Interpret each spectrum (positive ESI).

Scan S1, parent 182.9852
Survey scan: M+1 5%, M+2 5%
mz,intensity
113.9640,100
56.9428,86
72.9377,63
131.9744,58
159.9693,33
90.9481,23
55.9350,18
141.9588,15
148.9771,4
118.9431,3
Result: Likely inorganic or metal-containing ion. Estimated probability 0.80. RT 1.8 min. CE 57.

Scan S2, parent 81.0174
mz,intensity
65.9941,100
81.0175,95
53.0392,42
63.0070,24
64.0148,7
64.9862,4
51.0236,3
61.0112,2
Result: Neutral losses: H2O to 63.0070. Formula: undetermined. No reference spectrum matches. RT 1.8 min. CE 57.

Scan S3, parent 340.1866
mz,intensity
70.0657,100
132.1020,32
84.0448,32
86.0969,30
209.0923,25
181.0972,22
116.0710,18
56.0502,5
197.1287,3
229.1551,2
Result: Tentatively CCC(C)C(NC(=O)C1CCC(=O)N1)C(=O)N1CCCC1C(=O)O or a related isomer (C16H25N3O5, [M+H]+). Estimated probability 0.51. RT 1.8 min. CE 57.
Peak formulas, by exact mass: 56.0502 C3H6N+ | 70.0657 C4H8N+ | 84.0448 C4H6NO+ | 86.0969 C5H12N+ | 116.0710 C5H10NO2+ | 132.1020 C6H14NO2+ | 181.0972 C9H13N2O2+ | 209.0923 C10H13N2O3+
Ranked candidates for C16H25N3O5 [M+H]+: CCC(C)C(NC(=O)C1CCC(=O)N1)C(=O)N1CCCC1C(=O)O, p=0.06 | CC(C)CC(NC(=O)C1CCCN1C(=O)C1CCC(=O)N1)C(=O)O (in silico), p=0.03 | CCC(C)C(NC(=O)C1CCCN1C(=O)C1CCC(=O)N1)C(=O)O (in silico), p=0.03 | not listed, p=0.88

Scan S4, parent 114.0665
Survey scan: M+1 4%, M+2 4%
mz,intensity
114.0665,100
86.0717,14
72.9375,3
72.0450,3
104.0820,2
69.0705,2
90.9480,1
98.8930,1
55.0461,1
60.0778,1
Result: Likely Creatinine, CN1CC(=O)NC1=N (C4H7N3O, [M+H]+). Estimated probability 0.71. RT 1.8 min. CE 57.
Peak formulas, by exact mass: 72.0450 C3H6NO+ (loss of CH2N2) | 86.0717 C3H8N3+ (loss of CO) | 114.0665 C4H8N3O+ (precursor)
Ranked candidates: Creatinine, CN1CC(=O)NC1=N as [M+H]+, p=0.71 | Creatine, CN(CC(=O)O)C(=N)N as [M+H-H2O]+, p=0.07 | not listed, p=0.22

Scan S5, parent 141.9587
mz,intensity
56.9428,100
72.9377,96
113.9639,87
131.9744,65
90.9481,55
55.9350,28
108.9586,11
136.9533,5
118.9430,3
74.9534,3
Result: Likely inorganic or metal-containing ion. Estimated probability 0.80. RT 1.9 min. CE 57.

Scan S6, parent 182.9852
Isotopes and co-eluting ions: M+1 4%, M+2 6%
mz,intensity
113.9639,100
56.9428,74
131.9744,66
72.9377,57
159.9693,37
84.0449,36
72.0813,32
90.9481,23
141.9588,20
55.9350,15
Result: Likely inorganic or metal-containing ion. Estimated probability 0.80. RT 1.9 min. CE 57.

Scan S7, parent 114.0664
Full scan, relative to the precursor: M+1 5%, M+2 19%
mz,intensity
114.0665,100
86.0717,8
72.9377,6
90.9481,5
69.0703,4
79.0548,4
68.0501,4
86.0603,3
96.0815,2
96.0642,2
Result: C4H8N3O+; most likely C4H7N3O as [M+H]+. No structure assigned. RT 1.9 min. CE 57.

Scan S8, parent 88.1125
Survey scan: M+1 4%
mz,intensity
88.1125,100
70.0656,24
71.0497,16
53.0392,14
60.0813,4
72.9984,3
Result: Neutral losses: C2H4 to 60.0813. Fragments with one fitting formula: 60.0813 C3H10N+. Formula: undetermined. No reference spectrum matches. RT 1.9 min. CE 57.

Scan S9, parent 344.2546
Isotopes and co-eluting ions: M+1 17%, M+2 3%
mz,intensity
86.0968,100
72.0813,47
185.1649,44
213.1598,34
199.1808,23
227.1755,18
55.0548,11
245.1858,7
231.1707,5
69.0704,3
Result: Tentatively Val-Leu-Ile, CCC(C)C(NC(=O)C(CC(C)C)NC(=O)C(N)C(C)C)C(=O)O or a related isomer (C17H33N3O4, [M+H]+). Class: Polypeptides. Estimated probability 0.52. RT 1.9 min. CE 57.
Peak formulas, by exact mass: 55.0548 C4H7+ | 72.0813 C4H10N+ | 86.0968 C5H12N+ | 185.1649 C10H21N2O+ | 199.1808 C11H23N2O+ | 213.1598 C11H21N2O2+ | 227.1755 C12H23N2O2+ | 231.1707 C11H23N2O3+ | 245.1858 C12H25N2O3+ (loss of C5H9NO)
Ranked candidates for C17H33N3O4 [M+H]+: Val-Ile-Ile, CCC(C)C(NC(=O)C(NC(=O)C(N)C(C)C)C(C)CC)C(=O)O, p=0.06 | Val-Ile-Leu, CCC(C)C(NC(=O)C(N)C(C)C)C(=O)NC(CC(C)C)C(=O)O, p=0.04 | Val-Leu-Ile, CCC(C)C(NC(=O)C(CC(C)C)NC(=O)C(N)C(C)C)C(=O)O, p=0.03 | not listed, p=0.87

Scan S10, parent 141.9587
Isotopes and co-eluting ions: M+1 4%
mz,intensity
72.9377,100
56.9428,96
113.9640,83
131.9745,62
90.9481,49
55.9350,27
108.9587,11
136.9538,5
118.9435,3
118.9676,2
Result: Likely inorganic or metal-containing ion. Estimated probability 0.80. RT 2.0 min. CE 57.

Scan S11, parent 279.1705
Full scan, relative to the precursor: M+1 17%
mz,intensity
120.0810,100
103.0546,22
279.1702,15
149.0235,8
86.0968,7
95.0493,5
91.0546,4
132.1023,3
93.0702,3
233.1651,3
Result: Tentatively 2-[[(2S)-2-amino-3-phenylpropanoyl]amino]hexanoic acid, CCCCC(NC(=O)C(N)Cc1ccccc1)C(=O)O or a related isomer (C15H22N2O3, [M+H]+). Class: Carboxylic acids and derivatives. Estimated probability 0.52. RT 2.0 min. CE 57.
Peak formulas, by exact mass: 86.0968 C5H12N+ | 91.0546 C7H7+ | 95.0493 C6H7O+ | 103.0546 C8H7+ | 120.0810 C8H10N+ | 149.0235 C8H5O3+ | 279.1702 C15H23N2O3+ (precursor)

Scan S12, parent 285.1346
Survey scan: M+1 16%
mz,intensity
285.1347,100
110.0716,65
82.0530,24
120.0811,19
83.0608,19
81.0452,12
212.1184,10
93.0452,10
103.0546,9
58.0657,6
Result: Tentatively CYCLO(-HIS-PHE), O=C1NC(Cc2cnc[nH]2)C(=O)NC1Cc1ccccc1 or a related isomer (C15H16N4O2, [M+H]+). Class: Carboxylic acids and derivatives. Estimated probability 0.69. RT 2.0 min. CE 57.
Peak formulas, by exact mass: 58.0657 C3H8N+ | 81.0452 C4H5N2+ | 83.0608 C4H7N2+ | 93.0452 C5H5N2+ | 103.0546 C8H7+ | 110.0716 C5H8N3+ | 120.0811 C8H10N+ | 212.1184 C13H14N3+ (loss of C2H3NO2) | 285.1347 C15H17N4O2+ (precursor)
Ranked candidates: CYCLO(-HIS-PHE), O=C1NC(Cc2cnc[nH]2)C(=O)NC1Cc1ccccc1 as [M+H]+, p=0.69 | Phe-his, NC(Cc1ccccc1)C(=O)NC(Cc1cnc[nH]1)C(=O)O as [M+H-H2O]+, p=0.09 | not listed, p=0.22

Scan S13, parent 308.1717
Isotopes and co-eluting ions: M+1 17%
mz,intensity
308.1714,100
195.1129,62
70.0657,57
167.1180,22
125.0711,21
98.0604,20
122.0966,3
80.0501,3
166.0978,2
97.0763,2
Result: C14H22N5O3+; most likely C14H21N5O3 as [M+H]+. No structure assigned. Estimated probability 0.78. RT 2.0 min. CE 57.
Peak formulas, by exact mass: 70.0657 C4H8N+ | 80.0501 C5H6N+ | 98.0604 C5H8NO+ | 122.0966 C8H12N+ | 125.0711 C6H9N2O+ | 167.1180 C9H15N2O+ | 195.1129 C10H15N2O2+ | 308.1714 C14H22N5O3+ (precursor)

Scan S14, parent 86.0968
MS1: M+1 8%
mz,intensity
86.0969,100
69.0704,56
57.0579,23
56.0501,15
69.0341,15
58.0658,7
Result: C5H12N+; most likely C5H11N as [M+H]+. No structure assigned. Estimated probability 0.85. RT 2.0 min. CE 57.
Peak formulas, by exact mass: 56.0501 C3H6N+ (loss of C2H6) | 58.0658 C3H8N+ (loss of C2H4) | 69.0704 C5H9+ (loss of NH3) | 86.0969 C5H12N+ (precursor)
Ranked candidates for C5H11N [M+H]+: Piperidine, C1CCNCC1, p=0.19 | 3-methylbutan-1-imine, CC(C)CC=N, p=0.10 | 2-methylbutan-1-imine, CCC(C)C=N, p=0.04 | not listed, p=0.67

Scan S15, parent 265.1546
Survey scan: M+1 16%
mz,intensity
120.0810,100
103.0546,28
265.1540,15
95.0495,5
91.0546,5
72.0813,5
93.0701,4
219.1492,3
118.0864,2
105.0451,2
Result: Likely Phenylalanylvaline, CC(C)C(NC(=O)C(N)Cc1ccccc1)C(=O)O or a close isomer (C14H20N2O3, [M+H]+). Class: Carboxylic acids and derivatives. Estimated probability 0.78. RT 2.0 min. CE 57.
Peak formulas, by exact mass: 72.0813 C4H10N+ | 91.0546 C7H7+ | 95.0495 C6H7O+ | 103.0546 C8H7+ | 120.0810 C8H10N+ | 265.1540 C14H21N2O3+ (precursor)
Ranked candidates for C14H20N2O3 [M+H]+: Phenylalanylvaline, CC(C)C(NC(=O)C(N)Cc1ccccc1)C(=O)O, p=0.78 | not listed, p=0.22

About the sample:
Acquired on: Thermo Q Exactive HF hybrid Orbitrap
Treatment: Chlorpromazinehydrochloride
Medium: Brain Heart Infusion
Dose: 20 µM
Material: bacterial growth medium
Run type: medium control
Study: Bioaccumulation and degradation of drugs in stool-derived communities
